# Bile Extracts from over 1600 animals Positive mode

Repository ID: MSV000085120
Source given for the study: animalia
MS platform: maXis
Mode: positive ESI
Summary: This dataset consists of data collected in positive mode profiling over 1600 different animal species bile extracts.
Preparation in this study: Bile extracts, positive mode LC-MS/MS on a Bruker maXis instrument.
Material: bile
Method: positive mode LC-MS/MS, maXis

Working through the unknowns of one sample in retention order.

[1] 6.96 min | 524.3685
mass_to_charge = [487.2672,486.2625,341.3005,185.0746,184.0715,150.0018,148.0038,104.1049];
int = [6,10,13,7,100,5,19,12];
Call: Composition C26H55NO7P+; not identified further. Class: Glycerophospholipids. This scan alone may not settle the call.
Fragment ions: 184.0715: C5H15NO4P+

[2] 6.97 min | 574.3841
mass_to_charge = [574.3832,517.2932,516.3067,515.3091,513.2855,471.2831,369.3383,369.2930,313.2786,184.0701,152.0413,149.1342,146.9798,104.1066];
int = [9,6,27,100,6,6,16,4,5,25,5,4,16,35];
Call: Ion C28H58NNaO7P+, likely [M+Na]+ of C28H58NO7P; structure open. Class: Glycerophospholipids.
Fragment ions: 104.1066: C5H14NO+; 471.2831: C23H45NaO6P+; 515.3091: C25H49NaO7P+; 516.3067: C24H48NNaO7P+; 574.3832: C28H58NNaO7P+ precursor

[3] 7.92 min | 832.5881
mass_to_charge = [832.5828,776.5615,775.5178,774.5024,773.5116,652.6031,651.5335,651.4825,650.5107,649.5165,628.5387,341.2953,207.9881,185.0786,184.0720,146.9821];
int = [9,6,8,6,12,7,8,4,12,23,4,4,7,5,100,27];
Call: Ion formula probably C46H84NNaO8P+. Class: Glycerophospholipids.
Fragment ions: 146.9821: C2H5NaO4P+; 773.5116: C43H75NaO8P+; 774.5024: C42H74NNaO8P+; 775.5178: C43H77NaO8P+; 776.5615: C45H79NO7P+; 832.5828: C46H84NNaO8P+ precursor

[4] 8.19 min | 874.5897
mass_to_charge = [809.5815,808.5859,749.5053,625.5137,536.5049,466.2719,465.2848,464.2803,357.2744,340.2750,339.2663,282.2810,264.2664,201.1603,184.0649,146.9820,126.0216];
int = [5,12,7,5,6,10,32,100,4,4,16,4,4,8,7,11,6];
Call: Ion C50H84NO9S+, likely [M+H]+ of C50H83NO9S; structure open. This scan alone may not settle the call.
Ranked candidates for C50H83NO9S [M+H]+: CC(CCC(=O)OC1CCC2(C)C(CCC3C2CC(O)C2(C)C(C(C)CCC(=O)NCCS(=O)(=O)O)CCC32)C1)C1CCC2C3C(O)CC4CC(O)CCC4(C)C3CCC12C: 0.15; CC(CCC(=O)OC1CCC2(C)C(C1)CC(O)C1C2CCC2(C)C(C(C)CCC(=O)NCCS(=O)(=O)O)CCC12)C1CCC2C3C(O)CC4CC(O)CCC4(C)C3CCC12C: 0.11; CC(CCC(=O)OC1CCC2(C)C(CCC3C2CC(O)C2(C)C(C(C)CCC(=O)NCCS(=O)(=O)O)CCC32)C1)C1CCC2C3CCC4CC(O)CCC4(C)C3CC(O)C12C (in silico): 0.03; none of these: 0.71
Fragment ions: 126.0216: C2H8NO3S+; 264.2664: C18H34N+; 339.2663: C24H35O+; 536.5049: C34H66NO3+; 625.5137: C41H69O4+

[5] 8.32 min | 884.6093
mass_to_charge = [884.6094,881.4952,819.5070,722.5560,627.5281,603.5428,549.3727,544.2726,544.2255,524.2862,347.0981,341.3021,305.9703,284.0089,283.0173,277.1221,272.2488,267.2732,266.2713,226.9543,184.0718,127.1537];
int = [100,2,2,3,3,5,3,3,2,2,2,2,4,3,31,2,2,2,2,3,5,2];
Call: Probably Hex2Cer 34:1;O2, C46H87NO13, as [M+Na]+. This ion alone may not settle the call.
Fragment ions: 277.1221: C19H17O2+; 341.3021: C21H41O3+; 544.2726: C24H43NNaO11+; 549.3727: C30H54NaO7+; 627.5281: C39H72NaO4+; 884.6094: C46H87NNaO13+ precursor

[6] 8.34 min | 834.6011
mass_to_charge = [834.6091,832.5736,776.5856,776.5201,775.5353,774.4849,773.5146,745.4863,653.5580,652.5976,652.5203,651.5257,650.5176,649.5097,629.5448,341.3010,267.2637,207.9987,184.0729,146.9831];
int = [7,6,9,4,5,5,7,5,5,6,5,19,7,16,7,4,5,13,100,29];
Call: Ion C48H85NO8P+, likely [M+H]+ of C48H84NO8P; structure open. Class: Glycerophospholipids.
Fragment ions: 146.9831: C4H4O4P+; 184.0729: C5H15NO4P+; 207.9987: C5H7NO6P+; 341.3010: C21H41O3+; 629.5448: C41H73O4+; 649.5097: C36H74O7P+; 652.5976: C44H78NO2+; 776.5201: C44H75NO8P+

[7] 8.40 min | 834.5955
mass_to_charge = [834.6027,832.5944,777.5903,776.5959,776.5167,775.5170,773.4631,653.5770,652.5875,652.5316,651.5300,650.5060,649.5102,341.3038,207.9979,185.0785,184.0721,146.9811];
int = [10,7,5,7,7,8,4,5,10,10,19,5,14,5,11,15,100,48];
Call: Ion C48H85NO8P+, likely [M+H]+ of C48H84NO8P; structure open. Class: Glycerophospholipids.
Fragment ions: 184.0721: C5H15NO4P+; 341.3038: C21H41O3+; 649.5102: C36H74O7P+; 650.5060: C35H73NO7P+; 776.5167: C44H75NO8P+; 834.6027: C48H85NO8P+ precursor

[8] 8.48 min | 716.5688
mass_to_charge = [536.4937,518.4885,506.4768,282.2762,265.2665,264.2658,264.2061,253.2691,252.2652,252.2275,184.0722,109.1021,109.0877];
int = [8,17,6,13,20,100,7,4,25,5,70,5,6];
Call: Candidate ion formulas, none certain: C42H80NNaO4P+ (score 0.12, explains 74%). By mass alone: 109.1021 C8H13+.

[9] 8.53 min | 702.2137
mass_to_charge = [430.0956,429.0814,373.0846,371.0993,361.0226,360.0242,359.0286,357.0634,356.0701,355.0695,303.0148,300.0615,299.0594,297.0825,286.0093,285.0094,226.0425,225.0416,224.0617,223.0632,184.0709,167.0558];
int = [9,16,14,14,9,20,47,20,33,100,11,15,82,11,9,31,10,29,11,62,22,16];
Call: Reads as siloxane background ion.

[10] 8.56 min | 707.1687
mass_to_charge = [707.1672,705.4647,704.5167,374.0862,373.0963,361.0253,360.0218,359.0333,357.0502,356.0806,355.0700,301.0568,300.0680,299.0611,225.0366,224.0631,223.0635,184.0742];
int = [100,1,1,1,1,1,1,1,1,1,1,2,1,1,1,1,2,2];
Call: Reads as siloxane background ion. This scan alone may not settle the call.

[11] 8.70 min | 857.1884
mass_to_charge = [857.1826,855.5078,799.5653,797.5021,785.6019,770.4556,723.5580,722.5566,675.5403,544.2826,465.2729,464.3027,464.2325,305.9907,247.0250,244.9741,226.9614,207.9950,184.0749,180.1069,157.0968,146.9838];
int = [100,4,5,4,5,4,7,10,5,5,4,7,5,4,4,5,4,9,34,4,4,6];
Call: Reads as siloxane background ion. This scan alone may not settle the call.

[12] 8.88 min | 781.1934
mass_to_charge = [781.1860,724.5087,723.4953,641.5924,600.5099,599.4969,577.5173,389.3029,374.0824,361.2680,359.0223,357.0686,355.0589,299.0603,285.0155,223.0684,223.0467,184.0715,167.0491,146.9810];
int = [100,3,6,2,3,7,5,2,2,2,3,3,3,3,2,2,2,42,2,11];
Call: Reads as siloxane background ion. This scan alone may not settle the call.

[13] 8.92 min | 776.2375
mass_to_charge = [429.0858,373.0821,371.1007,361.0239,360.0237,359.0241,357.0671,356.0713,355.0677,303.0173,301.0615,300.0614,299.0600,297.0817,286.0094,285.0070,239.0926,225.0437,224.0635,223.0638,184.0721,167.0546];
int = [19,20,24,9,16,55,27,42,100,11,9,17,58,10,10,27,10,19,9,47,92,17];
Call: Reads as siloxane background ion.

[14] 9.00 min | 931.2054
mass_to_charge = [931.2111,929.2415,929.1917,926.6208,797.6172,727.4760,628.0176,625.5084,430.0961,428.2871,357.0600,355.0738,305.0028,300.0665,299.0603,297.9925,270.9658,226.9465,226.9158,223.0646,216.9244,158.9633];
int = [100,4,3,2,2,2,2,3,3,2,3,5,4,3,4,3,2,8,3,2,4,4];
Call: Reads as siloxane background ion. This scan alone may not settle the call.

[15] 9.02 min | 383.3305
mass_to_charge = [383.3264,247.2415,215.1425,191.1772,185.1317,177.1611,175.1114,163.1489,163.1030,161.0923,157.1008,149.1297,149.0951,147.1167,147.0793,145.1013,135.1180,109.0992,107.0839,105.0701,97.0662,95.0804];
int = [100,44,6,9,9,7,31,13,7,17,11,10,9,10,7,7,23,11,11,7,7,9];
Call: Tentatively CC(C)CCCC(C)C1CCC2C3=CC=C4CC(=O)CCC4(C)C3CCC21C (C27H42O, [M+H]+). Class: Steroids and steroid derivatives.
Ranked candidates for C27H42O [M+H]+: CC(C)CCCC(C)C1CCC2C3=CC=C4CC(=O)CCC4(C)C3CCC21C: 0.63; 3,5-cholestadien-7-one, CC(C)CCCC(C)C1CCC2C3C(=O)C=C4C=CCCC4(C)C3CCC12C: 0.10; none of these: 0.27
Fragment ions: 105.0701: C8H9+; 107.0839: C8H11+; 145.1013: C11H13+; 147.0793: C10H11O+; 147.1167: C11H15+; 149.0951: C10H13O+; 157.1008: C12H13+; 175.1114: C12H15O+; 185.1317: C14H17+; 191.1772: C14H23+; 215.1425: C15H19O+; 247.2415: C18H31+; 383.3264: C27H43O+ precursor

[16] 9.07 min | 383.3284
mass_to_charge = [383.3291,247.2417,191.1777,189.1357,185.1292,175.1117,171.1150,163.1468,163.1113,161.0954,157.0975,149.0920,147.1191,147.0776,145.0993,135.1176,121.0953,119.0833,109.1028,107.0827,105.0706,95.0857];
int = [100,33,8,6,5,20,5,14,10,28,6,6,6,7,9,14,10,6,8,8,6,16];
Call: Tentatively CC(C)CCCC(C)C1CCC2C3=CC=C4CC(=O)CCC4(C)C3CCC21C (C27H42O, [M+H]+). Class: Steroids and steroid derivatives.
Ranked candidates for C27H42O [M+H]+: CC(C)CCCC(C)C1CCC2C3=CC=C4CC(=O)CCC4(C)C3CCC21C: 0.63; 3,5-cholestadien-7-one, CC(C)CCCC(C)C1CCC2C3C(=O)C=C4C=CCCC4(C)C3CCC12C: 0.10; none of these: 0.27
Fragment ions: 95.0857: C7H11+; 105.0706: C8H9+; 145.0993: C11H13+; 161.0954: C11H13O+; 163.1113: C11H15O+; 163.1468: C12H19+; 171.1150: C13H15+; 175.1117: C12H15O+; 191.1777: C14H23+; 247.2417: C18H31+; 383.3291: C27H43O+ precursor

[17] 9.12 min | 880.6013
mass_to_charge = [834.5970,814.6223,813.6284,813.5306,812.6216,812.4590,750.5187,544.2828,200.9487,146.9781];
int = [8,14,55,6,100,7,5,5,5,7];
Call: Ion formula probably C47H88NNaO10P+. This ion alone may not settle the call.

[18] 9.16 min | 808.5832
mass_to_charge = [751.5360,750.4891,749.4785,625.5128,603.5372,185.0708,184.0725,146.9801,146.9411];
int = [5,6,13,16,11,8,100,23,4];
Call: Ion formula probably C44H84NNaO8P+. This scan alone may not settle the call.
Fragment ions: 146.9801: C2H5NaO4P+

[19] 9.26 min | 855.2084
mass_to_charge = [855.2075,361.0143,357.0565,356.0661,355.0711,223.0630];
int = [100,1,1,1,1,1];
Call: Ion formula probably C42H40NaO18+. This scan alone may not settle the call.

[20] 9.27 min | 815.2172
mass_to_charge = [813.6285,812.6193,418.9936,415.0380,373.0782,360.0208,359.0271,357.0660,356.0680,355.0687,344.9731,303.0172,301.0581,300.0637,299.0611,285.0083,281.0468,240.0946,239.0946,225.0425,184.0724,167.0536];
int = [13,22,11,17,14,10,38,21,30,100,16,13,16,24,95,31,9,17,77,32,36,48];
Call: Reads as siloxane background ion.

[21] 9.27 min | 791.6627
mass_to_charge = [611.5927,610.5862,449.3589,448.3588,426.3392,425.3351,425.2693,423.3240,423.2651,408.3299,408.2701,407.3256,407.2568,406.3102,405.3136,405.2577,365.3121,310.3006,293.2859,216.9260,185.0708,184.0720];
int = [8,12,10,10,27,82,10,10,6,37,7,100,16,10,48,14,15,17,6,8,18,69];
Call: Ion formula probably C44H92N2O7P+.
Fragment ions: 184.0720: C5H15NO4P+; 365.3121: C22H41N2O2+; 406.3102: C28H40NO+; 611.5927: C39H79O4+

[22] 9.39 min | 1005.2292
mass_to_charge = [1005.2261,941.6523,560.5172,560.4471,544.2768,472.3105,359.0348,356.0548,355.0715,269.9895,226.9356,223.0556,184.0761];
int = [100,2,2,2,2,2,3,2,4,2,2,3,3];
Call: Reads as siloxane background ion. This scan alone may not settle the call.
